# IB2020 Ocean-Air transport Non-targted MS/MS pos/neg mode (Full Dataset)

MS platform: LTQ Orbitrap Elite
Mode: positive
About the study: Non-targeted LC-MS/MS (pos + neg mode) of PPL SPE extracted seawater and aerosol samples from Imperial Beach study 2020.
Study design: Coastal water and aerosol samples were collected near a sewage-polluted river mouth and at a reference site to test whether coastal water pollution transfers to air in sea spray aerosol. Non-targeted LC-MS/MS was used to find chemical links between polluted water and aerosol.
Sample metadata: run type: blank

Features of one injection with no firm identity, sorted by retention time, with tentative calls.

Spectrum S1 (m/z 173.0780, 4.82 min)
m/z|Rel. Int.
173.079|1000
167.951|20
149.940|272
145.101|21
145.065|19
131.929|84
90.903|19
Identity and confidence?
Best ion formula, uncertain: C6H14NaO4+.

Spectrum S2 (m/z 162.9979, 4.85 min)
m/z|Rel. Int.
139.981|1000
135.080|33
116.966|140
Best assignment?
Reads as inorganic or metal-containing ion. Estimated probability 0.80.

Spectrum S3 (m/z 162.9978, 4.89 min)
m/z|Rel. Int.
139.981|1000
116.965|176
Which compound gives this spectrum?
Reads as inorganic or metal-containing ion. Estimated probability 0.80.

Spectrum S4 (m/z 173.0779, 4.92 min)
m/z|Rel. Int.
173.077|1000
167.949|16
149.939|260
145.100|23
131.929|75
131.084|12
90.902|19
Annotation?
Best ion formula, uncertain: C6H14NaO4+.

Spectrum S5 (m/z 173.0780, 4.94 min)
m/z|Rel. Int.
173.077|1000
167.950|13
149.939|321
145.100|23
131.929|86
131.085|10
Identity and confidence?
Best ion formula, uncertain: C6H14NaO4+.

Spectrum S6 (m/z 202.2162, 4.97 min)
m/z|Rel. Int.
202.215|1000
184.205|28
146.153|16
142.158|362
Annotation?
Ion C12H28NO+, likely [M+H]+ of C12H27NO; structure open. Estimated probability 0.87.
Assigned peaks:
142.158 C9H20N+ (C3H8O lost)
146.153 C8H20NO+ (C4H8 lost)
184.205 C12H26N+ (H2O lost)
202.215 C12H28NO+ precursor

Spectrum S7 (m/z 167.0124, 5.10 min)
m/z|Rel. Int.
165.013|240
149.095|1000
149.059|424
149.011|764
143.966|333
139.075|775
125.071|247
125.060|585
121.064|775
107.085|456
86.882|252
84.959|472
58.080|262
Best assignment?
Reads as inorganic or metal-containing ion. This scan alone may not settle the call. Estimated probability 0.57.

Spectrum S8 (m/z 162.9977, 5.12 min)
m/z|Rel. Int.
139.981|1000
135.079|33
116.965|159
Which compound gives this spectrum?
Reads as inorganic or metal-containing ion. Estimated probability 0.80.
